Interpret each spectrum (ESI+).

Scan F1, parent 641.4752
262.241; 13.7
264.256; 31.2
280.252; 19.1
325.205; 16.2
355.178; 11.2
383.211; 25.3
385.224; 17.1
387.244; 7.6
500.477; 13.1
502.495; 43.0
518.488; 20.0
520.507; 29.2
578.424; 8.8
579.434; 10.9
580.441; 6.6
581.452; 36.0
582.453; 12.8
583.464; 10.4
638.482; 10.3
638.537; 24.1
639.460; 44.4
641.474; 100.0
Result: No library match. Formula: undetermined. Losses from the precursor: C2H4O2 to 581.452. Observed at 602 s.

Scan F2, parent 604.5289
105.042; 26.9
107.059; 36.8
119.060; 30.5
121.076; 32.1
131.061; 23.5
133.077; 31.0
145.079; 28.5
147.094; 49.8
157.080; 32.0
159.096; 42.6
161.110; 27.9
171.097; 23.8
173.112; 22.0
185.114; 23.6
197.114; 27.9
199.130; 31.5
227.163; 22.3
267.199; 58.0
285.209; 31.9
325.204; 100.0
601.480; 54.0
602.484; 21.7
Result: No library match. Formula: undetermined. Small ions: 119.060 C7H7N2+. Observed at 610 s.

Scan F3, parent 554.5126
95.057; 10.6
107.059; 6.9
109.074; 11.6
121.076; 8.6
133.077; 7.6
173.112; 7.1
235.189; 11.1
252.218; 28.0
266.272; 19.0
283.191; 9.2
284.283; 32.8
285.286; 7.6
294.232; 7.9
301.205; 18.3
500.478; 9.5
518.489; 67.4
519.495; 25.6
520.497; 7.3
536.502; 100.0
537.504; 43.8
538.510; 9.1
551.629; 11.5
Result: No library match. Formula: undetermined. Losses from the precursor: H2O to 536.502, 2 H2O to 518.489. Observed at 611 s.

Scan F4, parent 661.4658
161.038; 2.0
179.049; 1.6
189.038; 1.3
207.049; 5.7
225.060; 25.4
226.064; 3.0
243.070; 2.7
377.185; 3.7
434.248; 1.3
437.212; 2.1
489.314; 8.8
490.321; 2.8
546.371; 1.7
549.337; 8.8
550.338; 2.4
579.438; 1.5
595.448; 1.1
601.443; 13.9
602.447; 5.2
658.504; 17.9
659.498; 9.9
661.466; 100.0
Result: Tentative composition C37H66NaO8+. Observed at 612 s.

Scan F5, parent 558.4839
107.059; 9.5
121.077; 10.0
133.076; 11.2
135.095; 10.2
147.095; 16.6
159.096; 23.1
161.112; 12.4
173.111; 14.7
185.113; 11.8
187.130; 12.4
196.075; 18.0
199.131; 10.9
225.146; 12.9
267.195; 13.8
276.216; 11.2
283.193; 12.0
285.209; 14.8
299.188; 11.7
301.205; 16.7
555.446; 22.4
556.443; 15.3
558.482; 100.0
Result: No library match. Formula: undetermined. Observed at 615 s.

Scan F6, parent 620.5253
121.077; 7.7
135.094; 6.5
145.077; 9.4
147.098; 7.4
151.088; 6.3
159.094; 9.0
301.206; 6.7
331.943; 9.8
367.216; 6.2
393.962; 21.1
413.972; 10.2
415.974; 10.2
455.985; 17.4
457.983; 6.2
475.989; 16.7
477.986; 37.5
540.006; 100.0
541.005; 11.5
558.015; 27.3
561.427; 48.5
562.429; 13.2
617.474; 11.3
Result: Likely inorganic or metal-containing ion. A better scan would help confirm this. Estimated probability 0.78. Observed at 618 s.

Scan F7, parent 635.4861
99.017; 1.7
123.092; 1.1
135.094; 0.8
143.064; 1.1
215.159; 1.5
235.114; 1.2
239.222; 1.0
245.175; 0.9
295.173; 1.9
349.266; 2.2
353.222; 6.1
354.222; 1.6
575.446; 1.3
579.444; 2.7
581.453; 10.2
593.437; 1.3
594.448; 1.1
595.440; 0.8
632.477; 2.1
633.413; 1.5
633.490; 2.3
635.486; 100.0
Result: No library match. Formula: undetermined. Losses from the precursor: C3H6 to 593.437, 3 H2O to 581.453. Small ions: 123.092 C7H11N2+. Observed at 620 s.

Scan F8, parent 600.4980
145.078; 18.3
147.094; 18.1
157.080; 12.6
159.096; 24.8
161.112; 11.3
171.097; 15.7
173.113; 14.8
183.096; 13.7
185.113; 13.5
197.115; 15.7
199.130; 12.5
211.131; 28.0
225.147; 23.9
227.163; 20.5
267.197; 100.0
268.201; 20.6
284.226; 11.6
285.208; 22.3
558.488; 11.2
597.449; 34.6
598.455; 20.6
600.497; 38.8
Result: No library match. Formula: undetermined. Losses from the precursor: C2H2O to 558.488. Observed at 621 s.

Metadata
Sample origin: Sarcophyton trocheliophorum
Mass spectrometer: maXis
Sample: method: C18 reverse phase, ESI positive, maXis; material: soft coral tissue, dried; extract: dichloromethane-methanol (1:1); latitude and longitude as deposited: 7.08 N, 134.26 E
Title: Sarcophyton coral samples from Palau
MassIVE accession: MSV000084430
